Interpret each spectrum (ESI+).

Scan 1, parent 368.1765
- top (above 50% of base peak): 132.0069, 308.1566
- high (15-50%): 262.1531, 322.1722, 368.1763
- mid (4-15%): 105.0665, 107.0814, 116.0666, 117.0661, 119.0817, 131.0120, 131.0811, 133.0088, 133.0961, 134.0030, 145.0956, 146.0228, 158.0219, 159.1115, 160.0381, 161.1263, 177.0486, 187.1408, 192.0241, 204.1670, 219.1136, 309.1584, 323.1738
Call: Losses from the precursor: CH2O2 to 322.1722, C2H4O2 to 308.1566. By mass alone: 145.0956 C6H13N2O2+. No formula scored well. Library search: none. RT = 6.7 min

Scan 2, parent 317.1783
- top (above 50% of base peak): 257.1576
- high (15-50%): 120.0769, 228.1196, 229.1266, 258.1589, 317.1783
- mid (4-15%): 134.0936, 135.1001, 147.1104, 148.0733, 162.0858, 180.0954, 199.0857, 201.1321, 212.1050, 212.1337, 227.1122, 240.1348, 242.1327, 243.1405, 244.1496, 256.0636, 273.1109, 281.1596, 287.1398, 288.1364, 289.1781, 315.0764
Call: Losses from the precursor: C2H4O2 to 257.1576. By mass alone: 135.1001 C6H15O3+. No formula scored well. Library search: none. RT = 6.8 min

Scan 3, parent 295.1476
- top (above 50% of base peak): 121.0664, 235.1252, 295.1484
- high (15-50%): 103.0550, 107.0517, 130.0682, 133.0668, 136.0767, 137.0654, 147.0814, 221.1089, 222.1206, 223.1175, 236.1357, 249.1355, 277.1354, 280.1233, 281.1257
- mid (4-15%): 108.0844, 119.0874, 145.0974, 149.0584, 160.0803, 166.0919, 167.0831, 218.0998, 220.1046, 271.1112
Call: Losses from the precursor: H2O to 277.1354, C2H4O2 to 235.1252. Ranked ion formulas (unconfirmed): C15H23N2O2S+, score 0.35. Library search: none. RT = 6.9 min

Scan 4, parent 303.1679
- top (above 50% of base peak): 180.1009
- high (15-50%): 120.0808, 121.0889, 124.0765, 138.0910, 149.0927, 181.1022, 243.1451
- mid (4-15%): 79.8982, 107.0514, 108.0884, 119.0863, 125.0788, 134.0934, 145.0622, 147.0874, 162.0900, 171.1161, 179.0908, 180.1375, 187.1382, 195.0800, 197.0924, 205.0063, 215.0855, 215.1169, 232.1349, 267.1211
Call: Losses from the precursor: C2H4O2 to 243.1451. Ranked ion formulas (unconfirmed): C17H23N2O3+, score 0.11. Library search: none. RT = 7.0 min

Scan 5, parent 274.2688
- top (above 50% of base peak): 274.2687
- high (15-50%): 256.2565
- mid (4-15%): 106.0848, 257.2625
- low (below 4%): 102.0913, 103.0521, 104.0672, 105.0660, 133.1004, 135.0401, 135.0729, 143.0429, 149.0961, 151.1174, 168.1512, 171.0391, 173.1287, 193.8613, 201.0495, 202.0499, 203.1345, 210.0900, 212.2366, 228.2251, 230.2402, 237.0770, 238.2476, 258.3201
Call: Losses from the precursor: H2O to 256.2565. No formula scored well. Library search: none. RT = 7.0 min

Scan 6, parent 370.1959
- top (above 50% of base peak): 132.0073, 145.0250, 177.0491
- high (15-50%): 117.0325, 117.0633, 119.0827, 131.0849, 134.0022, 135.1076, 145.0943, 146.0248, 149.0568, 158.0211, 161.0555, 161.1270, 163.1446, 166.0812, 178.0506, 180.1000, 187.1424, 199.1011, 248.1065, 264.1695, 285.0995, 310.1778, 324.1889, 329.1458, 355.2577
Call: Losses from the precursor: CH2O2 to 324.1889, C2H4O2 to 310.1778. Ranked ion formulas (unconfirmed): C17H28N3O6+, score 0.50. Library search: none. RT = 7.0 min

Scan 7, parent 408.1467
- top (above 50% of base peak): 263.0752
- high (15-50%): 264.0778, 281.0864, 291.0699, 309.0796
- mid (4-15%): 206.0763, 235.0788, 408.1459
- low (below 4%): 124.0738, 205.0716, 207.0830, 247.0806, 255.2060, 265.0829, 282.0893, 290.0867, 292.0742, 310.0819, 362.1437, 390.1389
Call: Tentative composition C23H22NO6+. RT = 7.1 min

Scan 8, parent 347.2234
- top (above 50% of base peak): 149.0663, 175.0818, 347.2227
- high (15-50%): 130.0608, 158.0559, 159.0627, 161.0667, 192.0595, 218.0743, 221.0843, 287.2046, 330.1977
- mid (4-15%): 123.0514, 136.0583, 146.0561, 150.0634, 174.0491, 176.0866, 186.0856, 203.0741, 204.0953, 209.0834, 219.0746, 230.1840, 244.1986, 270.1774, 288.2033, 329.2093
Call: Losses from the precursor: NH3 to 330.1977, C2H4O2 to 287.2046. No formula scored well. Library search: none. RT = 7.1 min

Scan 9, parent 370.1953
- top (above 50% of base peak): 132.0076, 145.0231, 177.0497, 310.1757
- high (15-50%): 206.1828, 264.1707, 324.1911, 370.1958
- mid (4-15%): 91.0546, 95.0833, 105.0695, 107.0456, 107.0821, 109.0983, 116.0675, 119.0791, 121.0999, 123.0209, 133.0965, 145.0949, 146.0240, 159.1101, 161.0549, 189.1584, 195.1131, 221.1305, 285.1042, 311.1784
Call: Losses from the precursor: CH2O2 to 324.1911, C2H4O2 to 310.1757. No formula scored well. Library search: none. RT = 7.2 min

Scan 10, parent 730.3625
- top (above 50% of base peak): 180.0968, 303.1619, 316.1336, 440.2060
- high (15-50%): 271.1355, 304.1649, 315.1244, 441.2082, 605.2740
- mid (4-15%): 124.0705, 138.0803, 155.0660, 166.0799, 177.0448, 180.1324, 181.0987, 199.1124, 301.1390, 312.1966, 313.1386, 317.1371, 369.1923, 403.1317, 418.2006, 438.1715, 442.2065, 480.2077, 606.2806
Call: No formula scored well. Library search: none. RT = 7.2 min

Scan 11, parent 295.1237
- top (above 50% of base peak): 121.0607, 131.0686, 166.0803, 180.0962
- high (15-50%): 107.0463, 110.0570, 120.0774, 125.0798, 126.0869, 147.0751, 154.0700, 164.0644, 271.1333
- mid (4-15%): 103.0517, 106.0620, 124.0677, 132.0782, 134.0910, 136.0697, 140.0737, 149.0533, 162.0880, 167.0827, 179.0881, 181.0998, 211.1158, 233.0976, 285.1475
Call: Losses from the precursor: C5H7NO3 to 166.0803. By mass alone: 147.0751 C5H11N2O3+. No formula scored well. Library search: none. RT = 7.5 min

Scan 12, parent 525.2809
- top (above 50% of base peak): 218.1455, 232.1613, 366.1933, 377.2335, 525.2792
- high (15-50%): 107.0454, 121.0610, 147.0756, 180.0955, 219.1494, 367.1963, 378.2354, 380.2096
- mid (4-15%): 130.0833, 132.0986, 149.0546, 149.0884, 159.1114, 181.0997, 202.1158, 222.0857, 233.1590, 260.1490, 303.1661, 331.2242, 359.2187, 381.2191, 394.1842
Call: No formula scored well. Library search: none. RT = 7.5 min

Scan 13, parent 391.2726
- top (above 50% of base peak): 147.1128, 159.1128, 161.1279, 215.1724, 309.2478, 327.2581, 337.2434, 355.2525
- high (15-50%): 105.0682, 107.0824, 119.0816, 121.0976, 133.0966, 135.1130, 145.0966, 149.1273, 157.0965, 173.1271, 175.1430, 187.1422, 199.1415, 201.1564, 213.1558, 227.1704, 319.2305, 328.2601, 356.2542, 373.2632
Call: Losses from the precursor: H2O to 373.2632, 2 H2O to 355.2525, 3 H2O to 337.2434, CH2O2 + H2O to 327.2581. No formula scored well. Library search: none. RT = 7.6 min

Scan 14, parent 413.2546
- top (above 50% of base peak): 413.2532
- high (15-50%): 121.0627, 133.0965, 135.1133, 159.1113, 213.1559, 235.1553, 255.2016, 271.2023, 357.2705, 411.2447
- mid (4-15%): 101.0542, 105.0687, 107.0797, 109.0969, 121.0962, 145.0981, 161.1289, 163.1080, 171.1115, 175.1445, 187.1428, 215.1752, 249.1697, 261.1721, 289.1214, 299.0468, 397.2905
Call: By mass alone: 107.0797 C3H11N2O2+. No formula scored well. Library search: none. RT = 7.6 min

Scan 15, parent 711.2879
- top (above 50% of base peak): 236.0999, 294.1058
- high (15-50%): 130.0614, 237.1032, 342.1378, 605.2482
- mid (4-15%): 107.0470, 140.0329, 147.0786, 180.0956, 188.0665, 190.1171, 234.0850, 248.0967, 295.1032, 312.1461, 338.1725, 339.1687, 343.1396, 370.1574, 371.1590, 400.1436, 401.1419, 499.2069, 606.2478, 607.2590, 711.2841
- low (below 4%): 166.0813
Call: No formula scored well. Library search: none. RT = 7.8 min

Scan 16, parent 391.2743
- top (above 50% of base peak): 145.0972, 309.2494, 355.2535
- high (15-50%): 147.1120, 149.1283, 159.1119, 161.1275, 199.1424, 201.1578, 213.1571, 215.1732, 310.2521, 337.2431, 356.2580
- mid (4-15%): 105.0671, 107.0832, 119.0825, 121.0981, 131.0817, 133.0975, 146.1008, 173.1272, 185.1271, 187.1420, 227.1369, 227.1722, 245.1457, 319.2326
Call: Losses from the precursor: 2 H2O to 355.2535, 3 H2O to 337.2431. No formula scored well. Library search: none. RT = 7.8 min

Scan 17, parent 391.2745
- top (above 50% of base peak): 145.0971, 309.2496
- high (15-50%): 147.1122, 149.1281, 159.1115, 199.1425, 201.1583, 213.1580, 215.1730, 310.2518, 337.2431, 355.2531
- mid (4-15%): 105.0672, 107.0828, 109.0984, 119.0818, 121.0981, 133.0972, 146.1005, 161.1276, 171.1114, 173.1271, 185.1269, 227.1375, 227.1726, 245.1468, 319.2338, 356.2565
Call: Losses from the precursor: 2 H2O to 355.2531, 3 H2O to 337.2431. No formula scored well. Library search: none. RT = 7.9 min

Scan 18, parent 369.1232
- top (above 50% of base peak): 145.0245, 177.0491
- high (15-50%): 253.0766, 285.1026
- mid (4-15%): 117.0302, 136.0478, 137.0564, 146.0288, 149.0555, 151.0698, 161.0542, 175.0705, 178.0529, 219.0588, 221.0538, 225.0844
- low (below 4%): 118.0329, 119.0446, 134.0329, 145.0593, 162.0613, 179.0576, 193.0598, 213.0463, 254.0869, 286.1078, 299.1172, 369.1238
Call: Ranked ion formulas (unconfirmed): C15H21N4O5S+, score 0.14. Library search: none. RT = 7.9 min

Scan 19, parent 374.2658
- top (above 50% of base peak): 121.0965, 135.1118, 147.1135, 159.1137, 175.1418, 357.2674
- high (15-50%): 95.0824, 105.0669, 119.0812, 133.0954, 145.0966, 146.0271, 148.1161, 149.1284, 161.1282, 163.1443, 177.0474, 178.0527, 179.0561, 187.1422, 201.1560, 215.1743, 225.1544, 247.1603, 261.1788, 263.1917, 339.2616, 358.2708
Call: Tentative composition C23H36NO3+. Much of the strong signal is not assigned to this ion. RT = 7.9 min

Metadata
Organism or sample type: Homo sapiens
Mass spectrometer: maXis
Study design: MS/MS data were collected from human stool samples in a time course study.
Method: maXis instrument, MS/MS
Material: stool
Project: Human Stool Study from Human Stool
